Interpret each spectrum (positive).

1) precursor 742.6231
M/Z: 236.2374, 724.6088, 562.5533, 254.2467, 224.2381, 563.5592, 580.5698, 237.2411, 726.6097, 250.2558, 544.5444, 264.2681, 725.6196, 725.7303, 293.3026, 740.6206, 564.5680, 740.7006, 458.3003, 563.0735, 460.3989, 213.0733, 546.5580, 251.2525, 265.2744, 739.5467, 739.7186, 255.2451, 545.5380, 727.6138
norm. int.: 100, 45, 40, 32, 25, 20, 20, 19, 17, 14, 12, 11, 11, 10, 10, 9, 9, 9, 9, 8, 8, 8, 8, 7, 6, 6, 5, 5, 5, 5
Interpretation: Ion C43H84NO8+, likely [M+H]+ of C43H83NO8; structure open. Likely class: Sphingolipids. Confidence 0.86. Observed at 14.0 min.
Annotated peaks: 224.2381 C15H30N+ | 236.2374 C16H30N+ | 250.2558 C17H32N+ | 254.2467 C16H32NO+ | 264.2681 C18H34N+ | 460.3989 C26H54NO5+ | 544.5444 C37H70NO+ | 546.5580 C37H72NO+ | 562.5533 C37H72NO2+ | 563.5592 C41H71+ | 564.5680 C37H74NO2+ | 580.5698 C37H74NO3+ | 724.6088 C43H82NO7+ loss of H2O

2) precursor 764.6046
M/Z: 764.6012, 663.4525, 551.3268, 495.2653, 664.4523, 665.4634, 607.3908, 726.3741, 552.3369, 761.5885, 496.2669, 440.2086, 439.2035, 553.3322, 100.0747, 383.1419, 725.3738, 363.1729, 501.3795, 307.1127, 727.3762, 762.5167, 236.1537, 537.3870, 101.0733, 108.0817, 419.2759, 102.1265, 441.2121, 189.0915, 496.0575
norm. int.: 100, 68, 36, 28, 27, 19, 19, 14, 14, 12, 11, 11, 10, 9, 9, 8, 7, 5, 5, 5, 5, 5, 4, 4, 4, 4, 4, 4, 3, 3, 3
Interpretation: Best ion formula, uncertain: C43H83NNaO8+. This ion alone may not settle the call. Much of the strong signal is not assigned to this ion. Observed at 14.0 min.

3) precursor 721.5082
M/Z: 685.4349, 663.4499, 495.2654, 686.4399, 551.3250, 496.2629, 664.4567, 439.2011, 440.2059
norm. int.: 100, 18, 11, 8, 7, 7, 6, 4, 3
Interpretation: Best ion formula, uncertain: C44H70N2O4P+. This ion alone may not settle the call. Much of the strong signal is not assigned to this ion. Observed at 14.1 min.

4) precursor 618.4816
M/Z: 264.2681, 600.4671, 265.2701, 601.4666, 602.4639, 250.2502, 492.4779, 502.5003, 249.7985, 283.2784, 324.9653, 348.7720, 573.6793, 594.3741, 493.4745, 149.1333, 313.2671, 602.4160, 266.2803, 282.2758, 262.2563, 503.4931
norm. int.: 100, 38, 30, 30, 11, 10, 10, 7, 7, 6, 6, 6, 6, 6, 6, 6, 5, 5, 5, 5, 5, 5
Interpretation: Probably CerP 34:1;O2, C34H68NO6P, as [M+H]+. Confidence 0.71. Observed at 14.2 min.
Annotated peaks: 149.1333 C11H17+ | 250.2502 C17H32N+ | 264.2681 C18H34N+ | 492.4779 C32H62NO2+ | 601.4666 C34H66O6P+ loss of NH3

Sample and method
Organism: Cyanobacteria
Instrument: maXis
Preparation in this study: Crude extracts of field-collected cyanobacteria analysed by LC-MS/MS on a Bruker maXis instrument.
This injection: method: maXis LC-MS/MS; material: field-collected marine cyanobacteria crude extract
Project: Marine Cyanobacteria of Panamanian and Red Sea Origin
